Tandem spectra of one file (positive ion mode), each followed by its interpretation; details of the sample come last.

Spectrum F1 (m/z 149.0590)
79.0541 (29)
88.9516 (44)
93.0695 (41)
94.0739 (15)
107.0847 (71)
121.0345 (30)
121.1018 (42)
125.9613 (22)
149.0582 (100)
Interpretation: By mass alone: 93.0695 C7H9+, 79.0541 C6H7+. No formula scored well. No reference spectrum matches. Retention time: 416 s.

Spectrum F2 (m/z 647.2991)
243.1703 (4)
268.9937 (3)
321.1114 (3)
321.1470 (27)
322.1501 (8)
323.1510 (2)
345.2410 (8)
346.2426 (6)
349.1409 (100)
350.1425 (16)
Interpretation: No formula scored well. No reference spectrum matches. Retention time: 486 s.

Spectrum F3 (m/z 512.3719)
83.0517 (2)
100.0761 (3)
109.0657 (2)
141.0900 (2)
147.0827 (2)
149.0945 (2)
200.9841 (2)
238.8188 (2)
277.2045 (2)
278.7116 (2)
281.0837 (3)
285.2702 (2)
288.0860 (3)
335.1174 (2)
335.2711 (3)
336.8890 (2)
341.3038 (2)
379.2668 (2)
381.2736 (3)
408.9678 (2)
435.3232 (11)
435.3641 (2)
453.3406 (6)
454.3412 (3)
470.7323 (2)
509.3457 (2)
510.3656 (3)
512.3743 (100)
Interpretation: By mass alone: 109.0657 C7H9O+, 100.0761 C5H10NO+. No formula scored well. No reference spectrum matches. Retention time: 523 s.

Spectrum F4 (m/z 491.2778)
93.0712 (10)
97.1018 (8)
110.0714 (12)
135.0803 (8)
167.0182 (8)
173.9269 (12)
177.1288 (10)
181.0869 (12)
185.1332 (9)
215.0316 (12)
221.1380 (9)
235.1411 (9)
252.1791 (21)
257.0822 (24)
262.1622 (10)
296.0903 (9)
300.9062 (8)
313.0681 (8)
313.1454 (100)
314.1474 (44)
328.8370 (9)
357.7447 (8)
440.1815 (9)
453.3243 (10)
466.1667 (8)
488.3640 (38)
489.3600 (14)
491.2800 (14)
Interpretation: By mass alone: 110.0714 C5H8N3+, 97.1018 C7H13+. No formula scored well. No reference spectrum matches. Retention time: 528 s.

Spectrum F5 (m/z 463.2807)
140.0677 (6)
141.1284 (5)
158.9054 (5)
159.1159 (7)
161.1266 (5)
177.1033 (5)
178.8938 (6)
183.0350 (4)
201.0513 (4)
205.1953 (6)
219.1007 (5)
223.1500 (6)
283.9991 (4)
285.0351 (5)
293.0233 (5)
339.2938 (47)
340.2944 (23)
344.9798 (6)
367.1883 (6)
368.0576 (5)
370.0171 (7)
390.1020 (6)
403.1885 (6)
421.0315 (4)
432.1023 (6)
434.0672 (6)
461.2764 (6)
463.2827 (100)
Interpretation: Tentative composition C28H40NaO4+. Another ion of the same compound would help confirm this. Retention time: 535 s.

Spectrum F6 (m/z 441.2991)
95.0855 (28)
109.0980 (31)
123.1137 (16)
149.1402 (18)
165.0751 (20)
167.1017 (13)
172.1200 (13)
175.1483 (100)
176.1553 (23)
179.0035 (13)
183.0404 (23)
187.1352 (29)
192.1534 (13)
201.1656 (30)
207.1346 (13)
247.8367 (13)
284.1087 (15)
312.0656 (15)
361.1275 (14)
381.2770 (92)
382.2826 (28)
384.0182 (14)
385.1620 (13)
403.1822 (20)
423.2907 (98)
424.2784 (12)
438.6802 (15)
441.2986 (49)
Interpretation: Ion formula C28H41O4+; adduct and structure open. A better scan would help confirm this. Retention time: 537 s.

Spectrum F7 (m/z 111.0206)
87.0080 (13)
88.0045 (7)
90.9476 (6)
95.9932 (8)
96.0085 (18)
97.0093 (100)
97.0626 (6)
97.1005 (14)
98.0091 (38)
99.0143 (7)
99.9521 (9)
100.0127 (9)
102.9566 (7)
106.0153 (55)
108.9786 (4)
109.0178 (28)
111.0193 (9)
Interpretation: By mass alone: 96.0085 C4H2NO2+. No formula scored well. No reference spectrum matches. Retention time: 543 s.

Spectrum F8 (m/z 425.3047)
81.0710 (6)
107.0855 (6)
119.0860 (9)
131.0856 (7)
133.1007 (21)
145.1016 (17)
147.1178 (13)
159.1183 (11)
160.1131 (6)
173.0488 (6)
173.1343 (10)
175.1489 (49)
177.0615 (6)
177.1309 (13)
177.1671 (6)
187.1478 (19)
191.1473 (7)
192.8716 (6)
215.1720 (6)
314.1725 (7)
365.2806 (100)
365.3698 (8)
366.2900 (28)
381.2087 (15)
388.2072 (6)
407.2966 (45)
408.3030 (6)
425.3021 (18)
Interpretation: By mass alone: 147.1178 C11H15+, 145.1016 C11H13+, 133.1007 C10H13+, 131.0856 C10H11+, 119.0860 C9H11+, 107.0855 C8H11+. No formula scored well. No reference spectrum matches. Retention time: 588 s.

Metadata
Species: Citrus sinensis
Instrument: maXis 4G
Study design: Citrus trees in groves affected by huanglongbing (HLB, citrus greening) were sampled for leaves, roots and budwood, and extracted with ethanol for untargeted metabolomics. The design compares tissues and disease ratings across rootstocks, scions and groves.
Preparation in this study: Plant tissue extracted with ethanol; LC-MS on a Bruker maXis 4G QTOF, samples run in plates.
Sample metadata: strain: Valencia; material: Roots; health: Sick; genotype: rootstock: Swingle; hlb disease rating: 4
Project: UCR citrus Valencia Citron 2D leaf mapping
